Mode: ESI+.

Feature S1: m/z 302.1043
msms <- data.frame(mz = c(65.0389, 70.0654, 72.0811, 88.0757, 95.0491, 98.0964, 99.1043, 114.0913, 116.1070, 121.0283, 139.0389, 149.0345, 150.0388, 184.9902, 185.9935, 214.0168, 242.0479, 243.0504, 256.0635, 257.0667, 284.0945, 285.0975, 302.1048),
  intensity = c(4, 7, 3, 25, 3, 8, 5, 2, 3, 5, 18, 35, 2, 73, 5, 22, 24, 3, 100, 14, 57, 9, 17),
  label = c(NA, "C4H8N+", NA, "C4H10NO+", NA, "C6H12N+", NA, NA, NA, "C7H5O2+ (C6H15NO3S lost)", "C7H7O3+ (C6H13NO2S lost)", NA, NA, "C7H5O4S+ (C6H15NO lost)", NA, "C8H8NO4S+ (C5H12O lost)", "C10H12NO4S+ (C3H8O lost)", NA, "C11H14NO4S+ (C2H6O lost)", NA, "C13H18NO4S+ (H2O lost)", NA, "precursor"))
Call: [M+H]+ of C13H19NO5S, probably 4-[3-hydroxypropyl(propyl)sulfamoyl]benzoic acid, CCCN(CCCO)S(=O)(=O)c1ccc(C(=O)O)cc1. Class: Benzene and substituted derivatives. Eluted at 2.7 min.
Possible structures for C13H19NO5S [M+H]+ (probability): 4-[3-hydroxypropyl(propyl)sulfamoyl]benzoic acid, CCCN(CCCO)S(=O)(=O)c1ccc(C(=O)O)cc1 (77%); not listed (23%)

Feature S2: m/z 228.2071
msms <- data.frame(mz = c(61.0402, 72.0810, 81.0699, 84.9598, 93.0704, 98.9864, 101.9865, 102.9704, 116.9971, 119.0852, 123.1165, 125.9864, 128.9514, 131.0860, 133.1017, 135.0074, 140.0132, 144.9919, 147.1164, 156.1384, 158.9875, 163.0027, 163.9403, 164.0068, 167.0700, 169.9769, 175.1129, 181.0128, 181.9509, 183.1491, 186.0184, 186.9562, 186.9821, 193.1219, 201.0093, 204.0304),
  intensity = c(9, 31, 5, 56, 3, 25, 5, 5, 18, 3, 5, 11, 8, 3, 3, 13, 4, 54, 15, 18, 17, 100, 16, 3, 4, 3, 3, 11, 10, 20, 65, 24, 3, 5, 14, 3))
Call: Tentative composition C12H26N3O+. This spectrum alone may not be enough to confirm it. Much of the strong signal is not assigned to this ion. Eluted at 2.8 min.

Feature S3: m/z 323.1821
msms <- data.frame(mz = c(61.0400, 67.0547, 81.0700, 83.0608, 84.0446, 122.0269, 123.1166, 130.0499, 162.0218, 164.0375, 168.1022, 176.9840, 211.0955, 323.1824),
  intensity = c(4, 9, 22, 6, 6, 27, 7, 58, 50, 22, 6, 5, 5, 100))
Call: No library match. No confident formula. Fragments with one fitting formula: 130.0499 C5H8NO3+, 123.1166 C9H15+, 84.0446 C4H6NO+, 83.0608 C4H7N2+, 81.0700 C6H9+, 67.0547 C5H7+. Eluted at 2.8 min.

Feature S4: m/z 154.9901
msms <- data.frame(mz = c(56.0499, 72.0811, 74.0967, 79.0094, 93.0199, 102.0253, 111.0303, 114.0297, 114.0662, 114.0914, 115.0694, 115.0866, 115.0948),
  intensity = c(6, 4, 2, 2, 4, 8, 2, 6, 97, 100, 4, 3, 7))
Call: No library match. No confident formula. Eluted at 2.8 min.

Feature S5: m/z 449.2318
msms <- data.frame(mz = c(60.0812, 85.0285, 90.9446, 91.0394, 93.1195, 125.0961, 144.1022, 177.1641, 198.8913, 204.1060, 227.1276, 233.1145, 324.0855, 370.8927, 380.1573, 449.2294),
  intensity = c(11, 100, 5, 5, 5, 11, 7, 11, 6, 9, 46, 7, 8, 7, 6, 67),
  label = c("C3H10N+", "C4H5O2+", NA, "C3H7O3+", NA, "C8H13O+", "C7H14NO2+", "C13H21+", NA, "C9H18NO2S+", "C12H19O4+", NA, NA, NA, NA, "precursor"))
Call: C20H37N2O7S+; most likely C20H36N2O7S as [M+H]+. No structure assigned. Eluted at 2.8 min.
Possible structures for C20H36N2O7S [M+H]+ (probability): CCCCCC(CC(=O)OC(CC(=O)[O-])C[N+](C)(C)C)SCC(NC(C)=O)C(=O)O (in silico) (11%); not listed (89%)

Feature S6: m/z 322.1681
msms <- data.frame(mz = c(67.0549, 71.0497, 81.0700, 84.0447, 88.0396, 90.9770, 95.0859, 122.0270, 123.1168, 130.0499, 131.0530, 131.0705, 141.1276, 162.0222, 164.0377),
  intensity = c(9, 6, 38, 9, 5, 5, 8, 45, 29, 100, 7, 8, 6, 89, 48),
  label = c("C5H7+", "C4H7O+", "C6H9+", "C4H6NO+", "C3H6NO2+", NA, "C7H11+", "C3H8NO2S+", "C9H15+ (C5H13NO5S lost)", "C5H8NO3+ (C9H20O2S lost)", NA, "C6H11O3+ (C8H17NO2S lost)", "C9H17O+ (C5H11NO4S lost)", "C5H8NO3S+ (C9H20O2 lost)", "C5H10NO3S+ (C9H18O2 lost)"))
Call: Tentative composition C14H28NO5S+. Eluted at 2.8 min.

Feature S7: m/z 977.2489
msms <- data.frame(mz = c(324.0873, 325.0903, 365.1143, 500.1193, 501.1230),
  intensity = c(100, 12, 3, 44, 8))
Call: C38H54N2NaO22S2+; most likely C19H27NO11S as [2M+Na]+. No structure assigned. Another ion of the same compound would help confirm this. Eluted at 2.7 min.

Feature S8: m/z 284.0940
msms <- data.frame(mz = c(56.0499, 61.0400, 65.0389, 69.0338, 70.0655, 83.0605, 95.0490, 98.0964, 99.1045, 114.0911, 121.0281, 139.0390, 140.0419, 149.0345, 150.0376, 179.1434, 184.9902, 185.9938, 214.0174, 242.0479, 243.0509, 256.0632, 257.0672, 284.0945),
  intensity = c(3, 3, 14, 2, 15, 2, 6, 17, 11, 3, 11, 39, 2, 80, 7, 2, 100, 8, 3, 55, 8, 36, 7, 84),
  label = c(NA, NA, "C5H5+", NA, "C4H8N+", NA, "C6H7O+ (C7H11NO3S lost)", "C6H12N+ (C7H6O4S lost)", NA, NA, "C7H5O2+ (C6H13NO2S lost)", "C7H7O3+ (C6H11NOS lost)", NA, NA, NA, NA, "C7H5O4S+ (C6H13N lost)", NA, NA, "C10H12NO4S+ (C3H6 lost)", NA, "C11H14NO4S+ (C2H4 lost)", NA, "precursor"))
Call: Tentative composition C13H18NO4S+. Eluted at 2.7 min.

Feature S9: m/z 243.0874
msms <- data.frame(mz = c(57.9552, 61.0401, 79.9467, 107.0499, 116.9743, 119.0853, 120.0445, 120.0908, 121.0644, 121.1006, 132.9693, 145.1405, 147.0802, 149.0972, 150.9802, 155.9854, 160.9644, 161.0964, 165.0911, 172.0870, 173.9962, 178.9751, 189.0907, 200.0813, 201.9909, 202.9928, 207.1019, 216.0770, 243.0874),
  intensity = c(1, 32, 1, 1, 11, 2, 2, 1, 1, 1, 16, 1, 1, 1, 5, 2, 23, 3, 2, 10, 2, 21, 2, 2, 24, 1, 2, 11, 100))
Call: [M+H]+ of C12H10N4O2; best candidate, uncertain: lumichrome, Cc1cc2nc3[nH]c(=O)[nH]c(=O)c3nc2cc1C. Eluted at 2.7 min.

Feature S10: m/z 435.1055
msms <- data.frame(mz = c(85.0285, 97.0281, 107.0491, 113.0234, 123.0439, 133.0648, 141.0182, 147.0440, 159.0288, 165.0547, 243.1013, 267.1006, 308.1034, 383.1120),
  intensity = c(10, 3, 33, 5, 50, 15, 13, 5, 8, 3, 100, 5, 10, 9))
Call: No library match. Formula candidates: C24H19O8+, score 0.23. Fragments with one fitting formula: 159.0288 C6H7O5+, 141.0182 C6H5O4+, 123.0439 C7H7O2+, 107.0491 C7H7O+, 85.0285 C4H5O2+. Eluted at 2.7 min.

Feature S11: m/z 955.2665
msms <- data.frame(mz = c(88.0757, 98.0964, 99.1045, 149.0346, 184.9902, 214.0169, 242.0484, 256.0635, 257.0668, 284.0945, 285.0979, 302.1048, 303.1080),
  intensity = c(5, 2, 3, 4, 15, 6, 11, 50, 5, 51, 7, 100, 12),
  label = c("C4H10NO+", NA, NA, "C7H5N2O2+", "C7H5O4S+", "C8H8NO4S+", "C10H12NO4S+", "C11H14NO4S+", NA, "C13H18NO4S+", NA, NA, NA))
Call: C38H55N2O22S2+; most likely C19H27NO11S as [2M+H]+. No structure assigned. Another ion of the same compound would help confirm this. Eluted at 2.8 min.

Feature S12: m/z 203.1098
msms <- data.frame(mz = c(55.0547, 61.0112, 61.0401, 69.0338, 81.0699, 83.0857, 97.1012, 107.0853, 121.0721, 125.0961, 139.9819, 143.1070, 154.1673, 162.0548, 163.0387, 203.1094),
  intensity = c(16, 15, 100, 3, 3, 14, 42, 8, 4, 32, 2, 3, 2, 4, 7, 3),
  label = c("C4H7+ (C6H12O2S lost)", "C2H5S+ (C8H14O2 lost)", NA, NA, NA, "C6H11+ (C4H8O2S lost)", "C7H13+ (C3H6O2S lost)", "C8H11+ (C2H8O2S lost)", NA, "C8H13O+ (C2H6OS lost)", NA, NA, NA, NA, NA, "precursor"))
Call: Ion formula C10H19O2S+; adduct and structure open. Another ion of the same compound would help confirm this. Eluted at 2.7 min.

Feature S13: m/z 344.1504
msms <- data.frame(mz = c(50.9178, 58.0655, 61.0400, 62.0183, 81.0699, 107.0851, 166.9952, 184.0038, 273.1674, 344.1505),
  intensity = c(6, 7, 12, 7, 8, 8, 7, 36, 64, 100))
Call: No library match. No confident formula. Fragments with one fitting formula: 107.0851 C8H11+, 81.0699 C6H9+, 58.0655 C3H8N+. Eluted at 2.8 min.

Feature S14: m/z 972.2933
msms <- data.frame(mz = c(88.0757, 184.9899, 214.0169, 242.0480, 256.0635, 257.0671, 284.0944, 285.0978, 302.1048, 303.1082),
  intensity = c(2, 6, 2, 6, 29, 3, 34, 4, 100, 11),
  label = c(NA, "C7H5O4S+", NA, "C10H12NO4S+", "C11H14NO4S+", NA, "C13H18NO4S+", NA, NA, NA))
Call: C38H58N3O22S2+; most likely C19H27NO11S as [2M+NH4]+. No structure assigned. Another ion of the same compound would help confirm this. Eluted at 2.7 min.

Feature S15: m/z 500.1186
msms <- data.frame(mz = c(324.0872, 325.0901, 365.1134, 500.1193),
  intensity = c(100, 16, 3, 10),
  label = c("C13H19NNaO5S+ (C6H8O6 lost)", NA, NA, "precursor"))
Call: C19H27NNaO11S+; most likely C19H27NO11S as [M+Na]+. No structure assigned. Another ion of the same compound would help confirm this. Eluted at 2.7 min.

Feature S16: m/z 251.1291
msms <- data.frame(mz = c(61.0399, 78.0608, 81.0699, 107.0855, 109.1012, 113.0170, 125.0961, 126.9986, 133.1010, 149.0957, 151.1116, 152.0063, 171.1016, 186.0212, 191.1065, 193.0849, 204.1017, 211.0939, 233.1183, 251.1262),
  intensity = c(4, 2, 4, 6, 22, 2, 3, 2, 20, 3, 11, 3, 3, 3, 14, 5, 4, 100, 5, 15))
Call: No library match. No confident formula. Fragments with one fitting formula: 151.1116 C10H15O+, 133.1010 C10H13+, 109.1012 C8H13+, 107.0855 C8H11+. Eluted at 2.7 min.

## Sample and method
Sample origin: Rattus norvegicus
MS platform: Q Exactive
Preparation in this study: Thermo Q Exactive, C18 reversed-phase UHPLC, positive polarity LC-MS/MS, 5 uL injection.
Material: urine
Method: C18 RP-UHPLC, Q Exactive, positive mode
Keywords: Urine, Plasma, metabolomics
